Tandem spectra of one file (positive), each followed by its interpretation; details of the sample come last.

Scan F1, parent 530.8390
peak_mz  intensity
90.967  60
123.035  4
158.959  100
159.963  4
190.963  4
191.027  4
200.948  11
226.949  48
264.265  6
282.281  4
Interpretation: Likely inorganic or metal-containing ion. Retention time: 678 s.

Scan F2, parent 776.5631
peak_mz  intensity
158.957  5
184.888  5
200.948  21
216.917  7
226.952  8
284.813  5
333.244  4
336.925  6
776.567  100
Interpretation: Ion formula probably C43H79NNaO9+. A better scan would help confirm this. Retention time: 593 s.

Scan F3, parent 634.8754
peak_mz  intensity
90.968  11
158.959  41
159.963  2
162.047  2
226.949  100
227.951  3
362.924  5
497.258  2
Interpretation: Likely inorganic or metal-containing ion. Retention time: 670 s.

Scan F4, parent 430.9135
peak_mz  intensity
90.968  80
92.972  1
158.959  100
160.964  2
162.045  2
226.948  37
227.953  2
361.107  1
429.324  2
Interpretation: Likely salt cluster ion: C6H6O12Na7+. A better scan would help confirm this. Retention time: 689 s.

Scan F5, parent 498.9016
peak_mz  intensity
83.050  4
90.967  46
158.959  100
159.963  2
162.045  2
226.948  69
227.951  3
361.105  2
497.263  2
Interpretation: Likely inorganic or metal-containing ion. Retention time: 691 s.

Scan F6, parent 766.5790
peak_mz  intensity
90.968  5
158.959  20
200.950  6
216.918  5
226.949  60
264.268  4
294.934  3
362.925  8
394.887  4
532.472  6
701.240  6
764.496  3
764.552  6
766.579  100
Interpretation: The ion is C42H81NNaO9+. This ion alone may not settle the call. Retention time: 623 s.

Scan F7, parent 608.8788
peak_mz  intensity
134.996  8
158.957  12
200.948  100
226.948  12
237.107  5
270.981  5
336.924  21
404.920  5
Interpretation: Likely inorganic or metal-containing ion. A better scan would help confirm this. Retention time: 669 s.

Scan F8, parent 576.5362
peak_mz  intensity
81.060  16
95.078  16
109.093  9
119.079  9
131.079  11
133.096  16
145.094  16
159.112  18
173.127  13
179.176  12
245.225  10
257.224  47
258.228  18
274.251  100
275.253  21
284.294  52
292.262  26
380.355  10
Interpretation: A weak lead: Cer 37:3;O2, C37H69NO3, [M+H]+. Retention time: 668 s.

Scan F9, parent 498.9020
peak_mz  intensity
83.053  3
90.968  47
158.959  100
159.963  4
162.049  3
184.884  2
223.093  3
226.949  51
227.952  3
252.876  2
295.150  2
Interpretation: Likely inorganic or metal-containing ion. Retention time: 658 s.

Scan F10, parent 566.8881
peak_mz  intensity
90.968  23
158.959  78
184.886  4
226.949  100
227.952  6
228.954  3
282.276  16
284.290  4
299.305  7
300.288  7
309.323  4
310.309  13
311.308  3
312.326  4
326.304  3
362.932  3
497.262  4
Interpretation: Likely salt cluster ion: C8O8F12Na5+. Retention time: 645 s.

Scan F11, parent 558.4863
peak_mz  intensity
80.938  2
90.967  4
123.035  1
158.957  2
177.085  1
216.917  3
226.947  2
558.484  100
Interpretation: The ion is C34H65NNaO3+. This ion alone may not settle the call. Retention time: 649 s.

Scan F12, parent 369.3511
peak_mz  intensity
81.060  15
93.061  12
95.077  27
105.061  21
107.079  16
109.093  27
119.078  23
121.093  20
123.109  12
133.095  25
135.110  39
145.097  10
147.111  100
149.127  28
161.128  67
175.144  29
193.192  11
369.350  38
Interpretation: Ion formula probably C27H45+. Some main peaks are unassigned, so the spectrum may be mixed. Retention time: 650 s.

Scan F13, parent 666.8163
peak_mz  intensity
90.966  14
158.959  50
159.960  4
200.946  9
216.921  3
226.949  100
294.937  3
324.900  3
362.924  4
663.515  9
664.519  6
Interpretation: Likely inorganic or metal-containing ion. Retention time: 642 s.

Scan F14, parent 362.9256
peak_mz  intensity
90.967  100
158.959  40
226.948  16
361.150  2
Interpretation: Likely inorganic or metal-containing ion. Retention time: 671 s.

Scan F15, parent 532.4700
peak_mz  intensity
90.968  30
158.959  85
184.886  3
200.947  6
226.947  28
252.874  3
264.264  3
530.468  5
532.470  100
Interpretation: The ion is C32H63NNaO3+. This ion alone may not settle the call. Some main peaks are unassigned, so the spectrum may be mixed. Retention time: 621 s.

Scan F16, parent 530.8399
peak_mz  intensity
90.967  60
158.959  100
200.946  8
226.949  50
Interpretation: Likely inorganic or metal-containing ion. Retention time: 637 s.

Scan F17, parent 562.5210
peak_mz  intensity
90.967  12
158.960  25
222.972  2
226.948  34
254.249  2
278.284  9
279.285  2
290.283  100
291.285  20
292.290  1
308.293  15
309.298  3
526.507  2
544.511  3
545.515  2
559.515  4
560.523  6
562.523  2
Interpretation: A weak lead: Cer 36:3;O2, C36H67NO3, [M+H]+. Retention time: 685 s.

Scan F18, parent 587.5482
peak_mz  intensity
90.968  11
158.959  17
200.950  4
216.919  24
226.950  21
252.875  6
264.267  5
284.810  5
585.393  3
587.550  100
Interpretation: Likely inorganic or metal-containing ion. Retention time: 630 s.

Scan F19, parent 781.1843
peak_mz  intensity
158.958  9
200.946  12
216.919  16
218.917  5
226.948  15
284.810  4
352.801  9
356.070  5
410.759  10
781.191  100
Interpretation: Likely siloxane background ion. A better scan would help confirm this. Retention time: 614 s.

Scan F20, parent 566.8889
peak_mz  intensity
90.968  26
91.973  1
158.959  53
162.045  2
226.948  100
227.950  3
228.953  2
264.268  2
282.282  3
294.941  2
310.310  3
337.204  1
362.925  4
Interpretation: Likely salt cluster ion: C8O8F12Na5+. Retention time: 672 s.

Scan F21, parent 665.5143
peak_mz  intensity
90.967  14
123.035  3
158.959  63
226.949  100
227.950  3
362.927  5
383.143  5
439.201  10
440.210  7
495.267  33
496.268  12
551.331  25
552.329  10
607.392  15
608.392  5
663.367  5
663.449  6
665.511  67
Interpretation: Likely inorganic or metal-containing ion. A better scan would help confirm this. Retention time: 692 s.

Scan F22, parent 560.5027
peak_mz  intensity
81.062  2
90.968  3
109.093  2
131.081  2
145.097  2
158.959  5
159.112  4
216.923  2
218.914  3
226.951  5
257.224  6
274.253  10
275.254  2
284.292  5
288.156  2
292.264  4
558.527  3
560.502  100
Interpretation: The ion is C34H67NNaO3+. This ion alone may not settle the call. Retention time: 668 s.

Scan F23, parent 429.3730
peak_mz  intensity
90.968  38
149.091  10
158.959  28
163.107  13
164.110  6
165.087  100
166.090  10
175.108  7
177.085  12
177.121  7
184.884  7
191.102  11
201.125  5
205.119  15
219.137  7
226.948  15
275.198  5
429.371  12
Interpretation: Ion formula probably C29H49O2+. Some main peaks are unassigned, so the spectrum may be mixed. Retention time: 617 s.

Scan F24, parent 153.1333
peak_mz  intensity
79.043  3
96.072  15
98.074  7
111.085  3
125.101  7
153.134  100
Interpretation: Mass differences fit C2H4 to 125.101, C3H6 to 111.085. No formula scored well. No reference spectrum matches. Retention time: 647 s.

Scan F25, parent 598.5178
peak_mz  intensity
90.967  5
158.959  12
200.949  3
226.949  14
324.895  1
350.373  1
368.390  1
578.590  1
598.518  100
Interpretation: Likely inorganic or metal-containing ion. Retention time: 668 s.

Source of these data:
Organism: Kyphosus vaigiensis
MS platform: maXis
Preparation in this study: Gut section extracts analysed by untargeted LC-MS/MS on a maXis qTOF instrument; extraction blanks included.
Setting: farmed
Treatment: Gracilaria diet
Material: pyloric caeca
Study: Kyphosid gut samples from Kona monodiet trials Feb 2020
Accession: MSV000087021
